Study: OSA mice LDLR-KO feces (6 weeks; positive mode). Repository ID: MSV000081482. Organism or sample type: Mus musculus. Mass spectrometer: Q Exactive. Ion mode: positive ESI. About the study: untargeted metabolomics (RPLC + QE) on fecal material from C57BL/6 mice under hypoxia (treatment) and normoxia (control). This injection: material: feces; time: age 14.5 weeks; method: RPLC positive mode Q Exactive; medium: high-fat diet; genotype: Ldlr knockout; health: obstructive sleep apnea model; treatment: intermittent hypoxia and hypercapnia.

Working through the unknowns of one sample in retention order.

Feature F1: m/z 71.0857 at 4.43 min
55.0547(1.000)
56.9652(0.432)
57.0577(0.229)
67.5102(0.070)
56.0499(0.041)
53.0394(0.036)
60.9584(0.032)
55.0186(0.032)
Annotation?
The ion is C5H11+. Confidence 0.93.
Peaks: 55.0547 = C4H7+ (CH4 lost)

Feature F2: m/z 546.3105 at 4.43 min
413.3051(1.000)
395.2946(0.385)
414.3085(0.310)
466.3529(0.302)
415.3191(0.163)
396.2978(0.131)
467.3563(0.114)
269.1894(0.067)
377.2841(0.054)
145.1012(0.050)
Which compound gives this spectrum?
Best ion formula, uncertain: C27H48NO8S+. A better scan would help confirm this. Confidence 0.75.
Peaks: 466.3529 = C27H48NO5+ (SO3 lost); 413.3051 = C24H45O3S+; 395.2946 = C24H43O2S+; 377.2841 = C24H41OS+; 269.1894 = C19H25O+; 145.1012 = C11H13+

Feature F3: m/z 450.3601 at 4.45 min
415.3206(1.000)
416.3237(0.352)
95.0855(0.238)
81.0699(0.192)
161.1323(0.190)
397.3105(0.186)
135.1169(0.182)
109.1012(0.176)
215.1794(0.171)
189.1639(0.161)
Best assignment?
Ion C27H48NO4+, likely [M+NH4]+ of C27H44O4; structure open. Likely class: Steroids and steroid derivatives. Confidence 0.81.
Peaks: 415.3206 = C27H43O3+ (H2O + NH3 lost); 397.3105 = C27H41O2+ (2 H2O + NH3 lost); 215.1794 = C16H23+; 189.1639 = C14H21+; 161.1323 = C12H17+; 135.1169 = C10H15+; 109.1012 = C8H13+; 95.0855 = C7H11+; 81.0699 = C6H9+

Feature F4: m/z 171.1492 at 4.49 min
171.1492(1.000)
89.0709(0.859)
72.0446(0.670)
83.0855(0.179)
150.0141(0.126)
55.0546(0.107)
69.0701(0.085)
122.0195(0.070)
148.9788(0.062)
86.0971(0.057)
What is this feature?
[M+H]+ of C9H18N2O; best candidate, uncertain: 3-Cyclohexyl-1,1-dimethylurea, CN(C)C(=O)NC1CCCCC1. Confidence 0.62.
Peaks: 171.1492 = precursor; 89.0709 = C3H9N2O+ (C6H10 lost); 86.0971 = C5H12N+ (C4H7NO lost); 83.0855 = C6H11+ (C3H8N2O lost); 72.0446 = C3H6NO+ (C6H13N lost); 69.0701 = C5H9+; 55.0546 = C4H7+
Candidates for C9H18N2O [M+H]+, with the chance of each: 3-Cyclohexyl-1,1-dimethylurea, CN(C)C(=O)NC1CCCCC1 (0.62); other (0.38)

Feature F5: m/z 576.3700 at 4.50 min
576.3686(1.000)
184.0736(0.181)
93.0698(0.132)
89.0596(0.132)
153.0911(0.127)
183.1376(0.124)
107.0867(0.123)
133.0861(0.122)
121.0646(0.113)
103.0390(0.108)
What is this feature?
Fragments with one fitting formula: 107.0867 C8H11+, 103.0390 C4H7O3+, 93.0698 C7H9+, 89.0596 C4H9O2+. Often a marker: 89.0596 (polyethylene glycol unit); isomers are possible. Formula: undetermined. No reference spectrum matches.

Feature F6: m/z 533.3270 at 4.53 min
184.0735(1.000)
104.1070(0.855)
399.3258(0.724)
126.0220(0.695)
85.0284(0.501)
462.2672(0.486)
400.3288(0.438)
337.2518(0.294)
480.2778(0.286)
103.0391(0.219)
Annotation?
Fragments with one fitting formula: 104.1070 C5H14NO+, 103.0391 C4H7O3+, 85.0284 C4H5O2+. Often a marker: 104.1070 (choline); isomers are possible. Formula candidates: C26H49N2O7S+ 0.13. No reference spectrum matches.

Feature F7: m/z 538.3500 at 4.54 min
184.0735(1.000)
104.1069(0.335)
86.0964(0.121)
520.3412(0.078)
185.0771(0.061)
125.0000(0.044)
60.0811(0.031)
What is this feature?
Likely the lipid LPC 18:1;O (C26H52NO8P, [M+H]+). Confidence 0.90.
Peaks: 520.3412 = C26H51NO7P+ (H2O lost); 184.0735 = C5H15NO4P+; 125.0000 = C2H6O4P+; 104.1069 = C5H14NO+; 86.0964 = C5H12N+

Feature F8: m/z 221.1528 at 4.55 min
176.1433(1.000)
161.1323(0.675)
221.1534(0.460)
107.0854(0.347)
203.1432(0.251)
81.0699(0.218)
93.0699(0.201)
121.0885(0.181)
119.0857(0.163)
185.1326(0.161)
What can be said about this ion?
Ion C14H21O2+, likely [M+H]+ of C14H20O2; structure open. Confidence 0.70.
Peaks: 221.1534 = precursor; 203.1432 = C14H19O+ (H2O lost); 185.1326 = C14H17+ (2 H2O lost); 161.1323 = C12H17+ (C2H4O2 lost); 119.0857 = C9H11+; 107.0854 = C8H11+; 93.0699 = C7H9+; 81.0699 = C6H9+

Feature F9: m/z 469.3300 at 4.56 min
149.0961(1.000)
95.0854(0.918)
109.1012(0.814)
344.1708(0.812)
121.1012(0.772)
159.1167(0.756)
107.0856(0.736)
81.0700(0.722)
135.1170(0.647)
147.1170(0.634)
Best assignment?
Best ion formula, uncertain: C28H46NaO4+. This ion alone may not settle the call. Confidence 0.90.
Peaks: 159.1167 = C12H15+; 149.0961 = C10H13O+; 147.1170 = C11H15+; 135.1170 = C10H15+; 121.1012 = C9H13+; 109.1012 = C8H13+; 107.0856 = C8H11+; 95.0854 = C7H11+; 81.0700 = C6H9+

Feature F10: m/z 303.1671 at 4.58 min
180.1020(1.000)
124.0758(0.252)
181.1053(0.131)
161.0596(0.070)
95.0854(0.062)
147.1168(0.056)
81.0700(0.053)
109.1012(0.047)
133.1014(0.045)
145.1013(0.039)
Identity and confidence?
Ion C17H23N2O3+, likely [M+H]+ of C17H22N2O3; structure open. Confidence 0.72.
Peaks: 180.1020 = C10H14NO2+; 161.0596 = C10H9O2+; 147.1168 = C11H15+; 133.1014 = C10H13+; 124.0758 = C7H10NO+; 109.1012 = C8H13+; 95.0854 = C7H11+; 81.0700 = C6H9+

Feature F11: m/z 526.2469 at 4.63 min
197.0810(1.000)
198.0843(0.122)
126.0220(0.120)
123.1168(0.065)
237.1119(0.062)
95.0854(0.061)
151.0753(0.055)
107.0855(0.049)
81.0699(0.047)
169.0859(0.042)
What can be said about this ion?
Fragments with one fitting formula: 123.1168 C9H15+, 95.0854 C7H11+. Formula: undetermined. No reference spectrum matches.

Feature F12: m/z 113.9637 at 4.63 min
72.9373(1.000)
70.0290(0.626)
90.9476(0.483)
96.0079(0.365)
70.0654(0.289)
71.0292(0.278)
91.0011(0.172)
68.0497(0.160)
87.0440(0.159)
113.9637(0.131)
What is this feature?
Likely iron adduct ion: FeC2H4NO+. Confidence 0.97.

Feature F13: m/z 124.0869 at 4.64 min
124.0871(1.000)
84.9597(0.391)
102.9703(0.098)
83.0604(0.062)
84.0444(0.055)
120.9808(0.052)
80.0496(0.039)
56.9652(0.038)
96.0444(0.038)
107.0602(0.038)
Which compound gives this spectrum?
Best ion formula, uncertain: C6H10N3+. This ion alone may not settle the call.

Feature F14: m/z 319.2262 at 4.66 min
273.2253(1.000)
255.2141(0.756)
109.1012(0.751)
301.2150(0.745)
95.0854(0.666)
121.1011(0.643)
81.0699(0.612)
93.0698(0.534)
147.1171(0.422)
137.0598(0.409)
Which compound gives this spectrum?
Losses from the precursor: H2O to 301.2150. Fragments with one fitting formula: 147.1171 C11H15+, 121.1011 C9H13+, 109.1012 C8H13+, 95.0854 C7H11+, 93.0698 C7H9+, 81.0699 C6H9+. Formula: undetermined. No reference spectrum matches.

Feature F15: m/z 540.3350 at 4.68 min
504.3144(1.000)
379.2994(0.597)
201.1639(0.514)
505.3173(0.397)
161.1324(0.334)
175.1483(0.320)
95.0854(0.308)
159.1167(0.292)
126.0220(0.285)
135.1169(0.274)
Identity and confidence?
The ion is C29H50NO6S+. Likely class: Steroids and steroid derivatives. A better scan would help confirm this. Confidence 0.97.
Peaks: 504.3144 = C29H46NO4S+ (2 H2O lost); 379.2994 = C27H39O+; 201.1639 = C15H21+; 175.1483 = C13H19+; 161.1324 = C12H17+; 159.1167 = C12H15+; 135.1169 = C10H15+; 126.0220 = C2H8NO3S+; 95.0854 = C7H11+

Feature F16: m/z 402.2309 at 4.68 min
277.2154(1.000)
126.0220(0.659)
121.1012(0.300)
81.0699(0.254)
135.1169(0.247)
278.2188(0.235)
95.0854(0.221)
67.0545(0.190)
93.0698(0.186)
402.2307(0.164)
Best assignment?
Tentatively the lipid FA 18:3;O amide of taurine (C20H35NO5S, [M+H]+). Confidence 0.62.
Peaks: 402.2307 = precursor; 277.2154 = C18H29O2+; 135.1169 = C10H15+; 126.0220 = C2H8NO3S+; 121.1012 = C9H13+; 95.0854 = C7H11+; 93.0698 = C7H9+; 81.0699 = C6H9+; 67.0545 = C5H7+

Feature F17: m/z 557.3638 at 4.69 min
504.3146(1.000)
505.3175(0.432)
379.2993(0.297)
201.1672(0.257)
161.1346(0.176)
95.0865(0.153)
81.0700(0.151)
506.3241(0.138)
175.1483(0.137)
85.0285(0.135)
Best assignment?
Ion C29H53N2O6S+, likely [M+NH4]+ of C29H49NO6S; structure open. Likely class: Steroids and steroid derivatives. Confidence 0.80.
Peaks: 504.3146 = C29H46NO4S+ (2 H2O + NH3 lost); 201.1672 = C12H25S+; 175.1483 = C13H19+; 161.1346 = C9H21S+; 95.0865 = C7H11+; 85.0285 = C4H5O2+; 81.0700 = C6H9+

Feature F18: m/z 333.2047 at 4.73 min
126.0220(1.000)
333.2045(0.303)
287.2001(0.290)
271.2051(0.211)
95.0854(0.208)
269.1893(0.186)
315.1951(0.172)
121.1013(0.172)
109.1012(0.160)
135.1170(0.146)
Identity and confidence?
Ion C20H29O4+, likely [M+H]+ of C20H28O4; structure open. Confidence 0.71.
Peaks: 333.2045 = precursor; 315.1951 = C20H27O3+ (H2O lost); 287.2001 = C19H27O2+ (CH2O2 lost); 271.2051 = C19H27O+ (CH2O3 lost); 269.1893 = C19H25O+ (CH2O2 + H2O lost); 135.1170 = C10H15+; 121.1013 = C9H13+; 109.1012 = C8H13+; 95.0854 = C7H11+

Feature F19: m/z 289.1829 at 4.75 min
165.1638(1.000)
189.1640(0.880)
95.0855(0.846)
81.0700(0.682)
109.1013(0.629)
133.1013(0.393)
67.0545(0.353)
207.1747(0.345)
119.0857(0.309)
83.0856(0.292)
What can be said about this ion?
Fragments with one fitting formula: 165.1638 C12H21+, 109.1013 C8H13+, 95.0855 C7H11+, 83.0856 C6H11+, 81.0700 C6H9+, 67.0545 C5H7+. Formula candidates: C15H29O3S+ 0.35. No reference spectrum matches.

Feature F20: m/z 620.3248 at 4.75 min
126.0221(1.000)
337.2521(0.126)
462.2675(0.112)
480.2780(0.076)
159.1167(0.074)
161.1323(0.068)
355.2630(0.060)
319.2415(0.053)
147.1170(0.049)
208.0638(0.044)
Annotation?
Ion C33H50NO8S+, likely [M+H]+ of C33H49NO8S; structure open. Likely class: Steroids and steroid derivatives. Confidence 0.87.
Peaks: 462.2675 = C26H40NO4S+; 355.2630 = C24H35O2+; 337.2521 = C24H33O+; 319.2415 = C24H31+; 208.0638 = C7H14NO4S+; 161.1323 = C12H17+; 159.1167 = C12H15+; 147.1170 = C11H15+; 126.0221 = C2H8NO3S+

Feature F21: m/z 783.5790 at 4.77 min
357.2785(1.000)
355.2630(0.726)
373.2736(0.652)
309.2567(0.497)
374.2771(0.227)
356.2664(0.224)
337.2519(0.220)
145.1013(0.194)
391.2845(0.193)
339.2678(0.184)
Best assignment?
Best ion formula, uncertain: C48H79O8+. Confidence 0.59.
Peaks: 391.2845 = C24H39O4+; 373.2736 = C24H37O3+; 357.2785 = C24H37O2+; 355.2630 = C24H35O2+; 339.2678 = C24H35O+; 337.2519 = C24H33O+; 309.2567 = C23H33+; 145.1013 = C11H13+
Candidates for C48H78O8 [M+H]+, with the chance of each: CC(CCC(=O)OC1CCC2(C)C(C1)CC(O)C1C2CC(O)C2(C)C(C(C)CCC(=O)O)CCC12)C1CCC2C3CCC4CC(O)CCC4(C)C3CC(O)C12C (0.29); CC(CCC(=O)O)C1CCC2C3C(O)CC4CC(OC(=O)CCC(C)C5CCC6C7C(O)CC8CC(O)CCC8(C)C7CC(O)C56C)CCC4(C)C3CCC12C (0.14); CC(CCC(=O)OC1CCC2(C)C(C1)CC(O)C1C2CC(O)C2(C)C(C(C)CCC(=O)O)CCC12)C1CCC2C3C(O)CC4CC(O)CCC4(C)C3CCC12C (0.04); other (0.53)

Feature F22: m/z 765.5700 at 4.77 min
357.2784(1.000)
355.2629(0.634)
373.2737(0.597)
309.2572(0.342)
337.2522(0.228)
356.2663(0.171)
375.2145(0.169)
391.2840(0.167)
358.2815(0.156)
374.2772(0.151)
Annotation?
Best ion formula, uncertain: C48H77O7+. Confidence 0.66.
Peaks: 391.2840 = C24H39O4+; 375.2145 = C22H31O5+; 373.2737 = C24H37O3+; 357.2784 = C24H37O2+; 355.2629 = C24H35O2+; 337.2522 = C24H33O+; 309.2572 = C23H33+
Candidates for C48H76O7 [M+H]+, with the chance of each: CC(CCC(=O)OC1CCC2(C)C(CCC3C2CC(O)C2(C)C(C(C)CCC(=O)O)CCC32)C1)C1CCC2C3CCC4CC(O)CCC4(C)C3CC(=O)C12C (0.29); CC(CCC(=O)O)C1CCC2C3C(O)CC4CC(OC(=O)CCC(C)C5CCC6C7CCC8CC(O)CCC8(C)C7CC(=O)C56C)CCC4(C)C3CCC12C (in silico) (0.04); other (0.67)

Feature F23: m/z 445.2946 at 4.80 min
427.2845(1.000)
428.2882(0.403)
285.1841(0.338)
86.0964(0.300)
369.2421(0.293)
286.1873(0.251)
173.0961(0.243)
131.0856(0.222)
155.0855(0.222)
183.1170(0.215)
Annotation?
Losses from the precursor: H2O to 427.2845. Fragments with one fitting formula: 155.0855 C12H11+, 131.0856 C10H11+, 86.0964 C5H12N+. Often a marker: 86.0964 (leucine or isoleucine immonium); isomers are possible. Formula: undetermined. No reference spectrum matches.

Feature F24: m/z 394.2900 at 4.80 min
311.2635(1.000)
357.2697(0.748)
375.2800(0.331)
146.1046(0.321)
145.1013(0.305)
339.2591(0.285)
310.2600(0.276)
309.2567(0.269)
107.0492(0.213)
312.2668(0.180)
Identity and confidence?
Fragments with one fitting formula: 145.1013 C11H13+. Formula: undetermined. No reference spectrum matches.

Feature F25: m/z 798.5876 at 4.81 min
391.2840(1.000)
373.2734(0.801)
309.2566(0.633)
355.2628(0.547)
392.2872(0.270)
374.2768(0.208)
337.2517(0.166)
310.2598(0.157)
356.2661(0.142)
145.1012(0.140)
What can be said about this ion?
Likely 12-Ketolithocholic acid, CC(CCC(=O)O)C1CCC2C3CCC4CC(O)CCC4(C)C3CC(=O)C12C or a close isomer (C24H38O4, [2M+NH4]+). Likely class: Steroids and steroid derivatives. This ion alone may not settle the call. Confidence 0.77.
Peaks: 391.2840 = C24H39O4+; 373.2734 = C24H37O3+; 355.2628 = C24H35O2+; 337.2517 = C24H33O+; 309.2566 = C23H33+; 145.1012 = C11H13+

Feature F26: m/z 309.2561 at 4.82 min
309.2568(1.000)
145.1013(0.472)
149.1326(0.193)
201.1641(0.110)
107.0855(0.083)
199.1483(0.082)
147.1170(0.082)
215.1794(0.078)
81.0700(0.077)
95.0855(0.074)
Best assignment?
Best ion formula, uncertain: C23H33+. Confidence 0.78.
Peaks: 309.2568 = precursor; 215.1794 = C16H23+ (C7H10 lost); 201.1641 = C15H21+; 199.1483 = C15H19+; 149.1326 = C11H17+; 147.1170 = C11H15+; 145.1013 = C11H13+; 107.0855 = C8H11+; 95.0855 = C7H11+; 81.0700 = C6H9+

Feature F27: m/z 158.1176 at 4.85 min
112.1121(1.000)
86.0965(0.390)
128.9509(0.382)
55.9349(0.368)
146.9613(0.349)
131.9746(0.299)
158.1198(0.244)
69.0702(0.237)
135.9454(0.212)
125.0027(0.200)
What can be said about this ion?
Ion C8H16NO2+, likely [M+H]+ of C8H15NO2; structure open. Confidence 0.86.
Peaks: 112.1121 = C7H14N+ (CH2O2 lost); 86.0965 = C5H12N+ (C3H4O2 lost); 69.0702 = C5H9+ (C3H7NO2 lost)

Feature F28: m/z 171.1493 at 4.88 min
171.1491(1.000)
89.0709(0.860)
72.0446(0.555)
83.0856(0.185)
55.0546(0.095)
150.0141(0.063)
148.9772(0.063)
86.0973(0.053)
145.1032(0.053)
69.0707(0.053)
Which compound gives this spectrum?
Ion C9H19N2O+, likely [M+H]+ of C9H18N2O; structure open. Confidence 0.87.
Peaks: 171.1491 = precursor; 89.0709 = C3H9N2O+ (C6H10 lost); 86.0973 = C5H12N+ (C4H7NO lost); 83.0856 = C6H11+ (C3H8N2O lost); 72.0446 = C3H6NO+ (C6H13N lost); 69.0707 = C5H9+; 55.0546 = C4H7+
Candidates for C9H18N2O [M+H]+, with the chance of each: 3-Cyclohexyl-1,1-dimethylurea, CN(C)C(=O)NC1CCCCC1 (0.15); other (0.85)

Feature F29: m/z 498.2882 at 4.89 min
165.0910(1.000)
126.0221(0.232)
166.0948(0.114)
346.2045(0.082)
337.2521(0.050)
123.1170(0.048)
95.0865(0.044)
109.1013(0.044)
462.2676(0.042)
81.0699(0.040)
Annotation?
Ion C26H44NO6S+, likely [M+H]+ of C26H43NO6S; structure open. Likely class: Prenol lipids. Confidence 0.85.
Peaks: 462.2676 = C26H40NO4S+ (2 H2O lost); 337.2521 = C24H33O+; 165.0910 = C10H13O2+; 126.0221 = C2H8NO3S+; 123.1170 = C9H15+; 109.1013 = C8H13+; 95.0865 = C7H11+; 81.0699 = C6H9+
Candidates for C26H43NO6S [M+H]+, with the chance of each: Cc1c(C)c2c(c(C)c1O)CCC(C)(CCCC(C)CCCC(C)C(=O)NCCS(=O)(=O)O)O2 (in silico) (0.15); other (0.85)

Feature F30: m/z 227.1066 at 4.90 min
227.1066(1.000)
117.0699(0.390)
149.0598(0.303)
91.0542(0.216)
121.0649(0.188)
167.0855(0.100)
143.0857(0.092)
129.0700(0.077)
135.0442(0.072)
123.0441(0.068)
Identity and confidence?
[M+H]+ of C15H14O2; best candidate, uncertain: Pinosylvin methyl ether, COc1cc(O)cc(C=Cc2ccccc2)c1. Likely class: Stilbenes. Confidence 0.57.
Peaks: 227.1066 = precursor; 167.0855 = C13H11+ (C2H4O2 lost); 149.0598 = C9H9O2+ (C6H6 lost); 143.0857 = C11H11+ (C4H4O2 lost); 135.0442 = C8H7O2+ (C7H8 lost); 129.0700 = C10H9+ (C5H6O2 lost); 123.0441 = C7H7O2+; 121.0649 = C8H9O+; 117.0699 = C9H9+; 91.0542 = C7H7+
Candidates for C15H14O2 [M+H]+, with the chance of each: Pinosylvin methyl ether, COc1cc(O)cc(C=Cc2ccccc2)c1 (0.57); C=C1C(OC)=CC(=O)C1C=Cc1ccccc1 (0.04); 5-methoxy-2-[(E)-2-phenylethenyl]phenol, COc1ccc(C=Cc2ccccc2)c(O)c1 (0.03); other (0.36)

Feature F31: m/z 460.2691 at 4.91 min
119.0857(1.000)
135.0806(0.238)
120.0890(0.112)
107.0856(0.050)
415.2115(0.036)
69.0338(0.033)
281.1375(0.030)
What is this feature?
Fragments with one fitting formula: 119.0857 C9H11+. Formula: undetermined. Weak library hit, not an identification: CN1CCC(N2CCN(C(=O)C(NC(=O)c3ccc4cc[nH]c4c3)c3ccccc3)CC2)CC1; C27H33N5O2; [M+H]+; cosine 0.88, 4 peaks.

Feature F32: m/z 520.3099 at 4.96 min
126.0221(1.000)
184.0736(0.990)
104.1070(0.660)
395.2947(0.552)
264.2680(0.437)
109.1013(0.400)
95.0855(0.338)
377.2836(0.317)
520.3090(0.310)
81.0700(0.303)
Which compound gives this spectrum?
Formula candidates: C29H46NO5S+ 0.52. Under C29H46NO5S+: fragments: 377.2836 C27H37O+, 264.2680 C18H34N+, 126.0221 C2H8NO3S+, 109.1013 C8H13+, 104.1070 C5H14NO+, 95.0855 C7H11+, 81.0700 C6H9+. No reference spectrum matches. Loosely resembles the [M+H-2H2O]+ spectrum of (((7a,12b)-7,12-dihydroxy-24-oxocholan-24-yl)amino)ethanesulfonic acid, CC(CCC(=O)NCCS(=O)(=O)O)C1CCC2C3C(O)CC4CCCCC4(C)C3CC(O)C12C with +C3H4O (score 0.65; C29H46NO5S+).

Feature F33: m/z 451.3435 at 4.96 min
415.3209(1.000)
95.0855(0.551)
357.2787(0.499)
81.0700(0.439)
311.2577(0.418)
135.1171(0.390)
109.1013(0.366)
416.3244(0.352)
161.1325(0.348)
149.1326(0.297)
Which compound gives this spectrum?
The ion is C27H47O5+. Likely class: Steroids and steroid derivatives. A better scan would help confirm this. Confidence 0.97.
Peaks: 415.3209 = C27H43O3+ (2 H2O lost); 357.2787 = C24H37O2+ (C3H10O3 lost); 311.2577 = C19H35O3+; 161.1325 = C12H17+; 149.1326 = C11H17+; 135.1171 = C10H15+; 109.1013 = C8H13+; 95.0855 = C7H11+; 81.0700 = C6H9+

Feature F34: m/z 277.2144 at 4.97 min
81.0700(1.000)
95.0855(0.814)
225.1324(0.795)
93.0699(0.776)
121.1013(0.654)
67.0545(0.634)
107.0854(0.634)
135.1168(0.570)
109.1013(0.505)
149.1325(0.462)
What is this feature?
Fragments with one fitting formula: 149.1325 C11H17+, 135.1168 C10H15+, 121.1013 C9H13+, 109.1013 C8H13+, 107.0854 C8H11+, 95.0855 C7H11+, 93.0699 C7H9+, 81.0700 C6H9+, 67.0545 C5H7+. Formula: undetermined. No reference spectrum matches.
